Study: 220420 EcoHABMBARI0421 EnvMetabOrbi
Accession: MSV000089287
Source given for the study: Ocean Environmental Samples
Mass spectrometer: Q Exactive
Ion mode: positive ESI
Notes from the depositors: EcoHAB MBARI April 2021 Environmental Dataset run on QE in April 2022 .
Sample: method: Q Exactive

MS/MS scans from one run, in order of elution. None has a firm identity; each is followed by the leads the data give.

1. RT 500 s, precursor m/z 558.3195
Intense (>50%): 117.0910 [C6H13O2+],184.0734 [C5H15NO4P+]. Moderate (15-50%): 104.1070 [C5H14NO+],175.1330 [C9H19O3+],233.1749 [C12H25O4+]. Faint (<15%): 86.0966 [C5H12N+],99.0805 [C6H11O+],101.0962 [C6H13O+],115.0754 [C6H11O2+],124.9999 [C2H6O4P+],291.2166 [C15H31O5+],540.3085 [C28H47NO7P+ (loss of H2O)].
Annotation: Tentatively the lipid LPC 20:5;O (C28H48NO8P, [M+H]+).

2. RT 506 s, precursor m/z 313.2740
Intense (>50%): 281.0809,313.2737 [C19H37O3+ (precursor)]. Moderate (15-50%): 81.0701 [C6H9+],83.0857 [C6H11+],85.1013 [C6H13+],95.0856 [C7H11+],109.1012 [C8H13+],253.0859,285.1125. Faint (<15%): 75.0443 [C3H7O2+],91.0545 [C7H7+],93.0698 [C7H9+],97.1013 [C7H13+],105.0700 [C8H9+],107.0854 [C8H11+],123.1169 [C9H15+ (loss of C10H22O3)],225.0906,254.0944,257.2477 [C16H33O2+ (loss of C3H4O)],263.0711,263.1640,281.1754.
Annotation: Ion formula probably C19H37O3+.

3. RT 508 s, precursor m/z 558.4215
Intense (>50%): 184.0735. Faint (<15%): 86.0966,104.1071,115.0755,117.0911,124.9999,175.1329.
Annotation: Fragments with one fitting formula: 117.0911 C6H13O2+, 104.1071 C5H14NO+, 86.0966 C5H12N+.

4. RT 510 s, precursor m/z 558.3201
Intense (>50%): 184.0735 [C5H15NO4P+]. Moderate (15-50%): 104.1071 [C5H14NO+]. Faint (<15%): 86.0966 [C5H12N+],117.0911 [C6H13O2+],124.9999 [C2H6O4P+],175.1331 [C9H19O3+],233.1748 [C12H25O4+],540.3098 [C28H47NO7P+ (loss of H2O)].
Annotation: Tentatively the lipid LPC 20:5;O (C28H48NO8P, [M+H]+).

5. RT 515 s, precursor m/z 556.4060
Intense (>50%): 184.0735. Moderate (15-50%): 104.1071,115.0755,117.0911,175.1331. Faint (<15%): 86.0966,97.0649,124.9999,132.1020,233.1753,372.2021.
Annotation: Fragments with one fitting formula: 132.1020 C6H14NO2+, 117.0911 C6H13O2+, 115.0755 C6H11O2+, 104.1071 C5H14NO+, 97.0649 C6H9O+, 86.0966 C5H12N+. Often a marker: 104.1071 (choline); isomers are possible.

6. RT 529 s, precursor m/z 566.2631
Intense (>50%): 121.1013 [C9H13+],133.1013 [C10H13+],147.1170 [C11H15+],213.1640 [C16H21+],231.1746 [C16H23O+]. Moderate (15-50%): 81.0700 [C6H9+],91.0544 [C7H7+],93.0700 [C7H9+],95.0856 [C7H11+],105.0700 [C8H9+],107.0857 [C8H11+],117.0699 [C9H9+],119.0857 [C9H11+],131.0857 [C10H11+],135.0803 [C9H11O+],135.1169 [C10H15+],145.1014 [C11H13+],157.1014 [C12H13+],171.1169 [C13H15+],203.1800 [C15H23+],305.2112 [C19H29O3+],323.2217 [C19H31O4+].
Annotation: Tentatively the lipid SQMG 16:4 (C25H40O11S, [M+NH4]+).

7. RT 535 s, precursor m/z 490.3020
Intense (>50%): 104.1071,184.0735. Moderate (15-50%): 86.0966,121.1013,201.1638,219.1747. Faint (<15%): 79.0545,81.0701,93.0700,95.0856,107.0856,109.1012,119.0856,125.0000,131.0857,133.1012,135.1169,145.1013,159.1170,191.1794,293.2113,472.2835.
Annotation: Fragments with one fitting formula: 159.1170 C12H15+, 145.1013 C11H13+, 135.1169 C10H15+, 131.0857 C10H11+, 121.1013 C9H13+, 109.1012 C8H13+, 107.0856 C8H11+, 104.1071 C5H14NO+, 95.0856 C7H11+, 93.0700 C7H9+, 86.0966 C5H12N+, 81.0701 C6H9+, 79.0545 C6H7+. Often a marker: 104.1071 (choline); isomers are possible.

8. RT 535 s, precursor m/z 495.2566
Intense (>50%): 306.2148,495.2576 [C24H40NaO9+ (precursor)]. Moderate (15-50%): 91.0544 [C7H7+],93.0700 [C7H9+],305.2115 [C19H29O3+ (loss of C5H11NaO6)]. Faint (<15%): 79.0545 [C6H7+],80.0578,81.0702 [C6H9+],92.0576,94.0732,95.0857 [C7H11+],105.0700 [C8H9+],106.0734,107.0856 [C8H11+],119.0856 [C9H11+],121.1013 [C9H13+],131.0858 [C10H11+],132.0890,133.1013 [C10H13+],134.1047,214.1674,235.1330 [C14H19O3+].
Annotation: Ion formula probably C24H40NaO9+. Another ion of the same compound would help confirm this.

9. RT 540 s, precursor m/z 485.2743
Intense (>50%): 313.2739 [C19H37O3+ (loss of C6H4O6)]. Moderate (15-50%): 79.0545 [C6H7+],81.0701 [C6H9+],91.0543 [C7H7+],93.0700 [C7H9+],95.0857 [C7H11+],105.0700 [C8H9+],119.0857 [C9H11+],121.1013 [C9H13+],131.0856 [C10H11+],133.1013 [C10H13+],135.1168 [C10H15+],145.1013 [C11H13+],147.1170 [C11H15+],171.1169 [C13H15+],213.1641 [C16H21+],231.1747 [C16H23O+]. Faint (<15%): 107.0857 [C8H11+],109.1013 [C8H13+],149.0962 [C10H13O+],157.1012 [C12H13+],203.1798 [C15H23+].
Annotation: Tentatively the lipid MGMG 16:4 (C25H40O9, [M+H]+). A better scan would help confirm this.

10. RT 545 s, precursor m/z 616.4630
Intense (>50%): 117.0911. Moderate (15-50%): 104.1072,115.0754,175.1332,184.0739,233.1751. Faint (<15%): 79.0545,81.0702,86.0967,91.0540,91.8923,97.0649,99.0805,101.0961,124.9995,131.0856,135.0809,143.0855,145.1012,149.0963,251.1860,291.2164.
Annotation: Fragments with one fitting formula: 149.0963 C10H13O+, 145.1012 C11H13+, 143.0855 C11H11+, 135.0809 C9H11O+, 131.0856 C10H11+, 117.0911 C6H13O2+, 115.0754 C6H11O2+, 104.1072 C5H14NO+, 101.0961 C6H13O+, 99.0805 C6H11O+, 97.0649 C6H9O+, 91.0540 C7H7+, 81.0702 C6H9+. Often a marker: 104.1072 (choline); isomers are possible.

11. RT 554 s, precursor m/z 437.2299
Intense (>50%): 283.2270 [C17H31O3+ (loss of C3H7O5P)]. Moderate (15-50%): 155.0105 [C3H8O5P+]. Faint (<15%): 83.0857 [C6H11+],95.0856 [C7H11+],97.1013 [C7H13+],98.9842 [H4O4P+],109.1013 [C8H13+],117.0547 [C5H9O3+],121.1013 [C9H13+],136.9999 [C3H6O4P+],209.1901 [C14H25O+],253.0473 [C8H14O7P+ (loss of C12H24O)],419.2191 [C20H36O7P+ (loss of H2O)].
Annotation: Ion formula probably C20H38O8P+.

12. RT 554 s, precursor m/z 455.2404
Intense (>50%): 117.0547 [C5H9O3+],155.0105 [C3H8O5P+]. Moderate (15-50%): 98.9842 [H4O4P+],197.0210 [C5H10O6P+],253.0473 [C8H14O7P+],283.2270 [C17H31O3+ (loss of C3H9O6P)]. Faint (<15%): 136.9999 [C3H6O4P+].
Annotation: Likely the lipid LPG 14:1 (C20H39O9P, [M+H]+).

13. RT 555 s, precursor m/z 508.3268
Intense (>50%): 104.1070 [C5H14NO+],508.3271 [C28H46NO7+ (precursor)]. Moderate (15-50%): 132.1020 [C6H14NO2+].
Annotation: [M+H]+ of C28H45NO7; probably CCC=CCC=CCC=CCC=CCC=CCC(=O)OCC(O)COC(OCC[N+](C)(C)C)C(=O)[O-] or a near isomer.
Possible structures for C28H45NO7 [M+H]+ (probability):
  CCC=CCC=CCC=CCC=CCC=CCC(=O)OCC(O)COC(OCC[N+](C)(C)C)C(=O)[O-] 0.71
  not listed 0.29

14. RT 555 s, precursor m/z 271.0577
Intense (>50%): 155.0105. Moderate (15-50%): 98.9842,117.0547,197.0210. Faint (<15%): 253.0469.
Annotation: Candidate ion formulas, none certain: C8H16O8P+ 0.68; C13H12NaO5+ 0.29. The first would be C8H15O8P as [M+H]+. Assuming C8H16O8P+: main product ions: 253.0469 C8H14O7P+, 197.0210 C5H10O6P+, 155.0105 C3H8O5P+, 117.0547 C5H9O3+, 98.9842 H4O4P+.

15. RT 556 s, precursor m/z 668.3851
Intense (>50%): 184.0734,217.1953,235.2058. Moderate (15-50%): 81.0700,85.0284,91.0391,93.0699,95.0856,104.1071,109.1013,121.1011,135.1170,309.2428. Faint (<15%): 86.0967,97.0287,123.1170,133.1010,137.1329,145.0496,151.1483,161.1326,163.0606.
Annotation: Fragments with one fitting formula: 163.0606 C6H11O5+, 161.1326 C12H17+, 151.1483 C11H19+, 145.0496 C6H9O4+, 137.1329 C10H17+, 135.1170 C10H15+, 133.1010 C10H13+, 123.1170 C9H15+, 121.1011 C9H13+, 109.1013 C8H13+, 104.1071 C5H14NO+, 97.0287 C5H5O2+, 95.0856 C7H11+, 93.0699 C7H9+, 91.0391 C3H7O3+, 86.0967 C5H12N+, 85.0284 C4H5O2+, 81.0700 C6H9+. Often a marker: 104.1071 (choline); isomers are possible.

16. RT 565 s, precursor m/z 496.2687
Intense (>50%): 307.2271 [C19H31O3+ (loss of C3H12NO6P)]. Moderate (15-50%): 93.0700 [C7H9+],135.1169 [C10H15+]. Faint (<15%): 79.0545 [C6H7+],81.0701 [C6H9+],91.0543 [C7H7+],95.0856 [C7H11+],107.0857 [C8H11+],109.1012 [C8H13+],119.0857 [C9H11+],121.1013 [C9H13+],131.0858 [C10H11+],133.1011 [C10H13+],215.1798 [C16H23+],233.1901 [C16H25O+].
Annotation: Ion formula probably C22H43NO9P+. Another ion of the same compound would help confirm this.

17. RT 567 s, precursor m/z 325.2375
Intense (>50%): 81.0701 [C6H9+],93.0700 [C7H9+],121.1013 [C9H13+],135.1169 [C10H15+ (loss of C9H18O4)],149.1327 [C11H17+ (loss of C8H16O4)],215.1797 [C16H23+ (loss of C3H10O4)],233.1902 [C16H25O+ (loss of C3H8O3)]. Moderate (15-50%): 79.0545 [C6H7+],85.0650 [C5H9O+],91.0543 [C7H7+],95.0856 [C7H11+],107.0856 [C8H11+],109.1013 [C8H13+],119.0857 [C9H11+],123.1170 [C9H15+],131.0857 [C10H11+ (loss of C9H22O4)],133.1013 [C10H13+ (loss of C9H20O4)],145.1012 [C11H13+ (loss of C8H20O4)],147.1169 [C11H15+ (loss of C8H18O4)],159.1171 [C12H15+ (loss of C7H18O4)],173.1328 [C13H17+ (loss of C6H16O4)],205.1953 [C15H25+ (loss of C4H8O4)].
Annotation: Likely the lipid MG 16:3 (C19H32O4, [M+H]+).

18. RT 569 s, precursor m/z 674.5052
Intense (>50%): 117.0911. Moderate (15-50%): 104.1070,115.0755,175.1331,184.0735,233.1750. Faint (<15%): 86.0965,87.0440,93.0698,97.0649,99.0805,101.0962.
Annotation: Fragments with one fitting formula: 117.0911 C6H13O2+, 115.0755 C6H11O2+, 104.1070 C5H14NO+, 101.0962 C6H13O+, 99.0805 C6H11O+, 97.0649 C6H9O+, 86.0965 C5H12N+. Often a marker: 104.1070 (choline); isomers are possible.

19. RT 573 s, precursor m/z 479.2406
Intense (>50%): 307.2271 [C19H31O3+ (loss of C3H9O6P)]. Moderate (15-50%): 79.0545 [C6H7+],81.0701 [C6H9+],93.0700 [C7H9+],95.0857 [C7H11+],98.9844 [H4O4P+],107.0857 [C8H11+],109.1013 [C8H13+],121.1013 [C9H13+],135.1170 [C10H15+],155.0104 [C3H8O5P+],215.1799 [C16H23+]. Faint (<15%): 91.0545 [C7H7+],105.0701 [C8H9+],119.0859 [C9H11+],131.0859 [C10H11+],133.1014 [C10H13+],145.1008 [C11H13+],147.1170 [C11H15+],149.1323 [C11H17+],173.0218 [C3H10O6P+],233.1906 [C16H25O+].
Annotation: Likely the lipid LPG 16:3 (C22H39O9P, [M+H]+).

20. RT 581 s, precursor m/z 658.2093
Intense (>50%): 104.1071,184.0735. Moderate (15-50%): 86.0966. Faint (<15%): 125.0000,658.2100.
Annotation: Fragments with one fitting formula: 104.1071 C5H14NO+, 86.0966 C5H12N+. Often a marker: 104.1071 (choline); isomers are possible.

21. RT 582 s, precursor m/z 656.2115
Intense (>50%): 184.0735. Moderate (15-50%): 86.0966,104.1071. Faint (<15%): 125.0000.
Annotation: Fragments with one fitting formula: 104.1071 C5H14NO+, 86.0966 C5H12N+. Often a marker: 104.1071 (choline); isomers are possible.

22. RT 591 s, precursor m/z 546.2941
Intense (>50%): 285.2425 [C17H33O3+]. Moderate (15-50%): 95.0856 [C7H11+],211.2057 [C14H27O+]. Faint (<15%): 81.0701 [C6H9+],85.1013 [C6H13+],97.1012 [C7H13+],109.1012 [C8H13+],111.1168 [C8H15+],123.1168 [C9H15+],137.1325 [C10H17+],229.2163 [C14H29O2+],303.2530 [C17H35O4+].
Annotation: Tentatively the lipid SQMG 14:0 (C23H44O11S, [M+NH4]+).
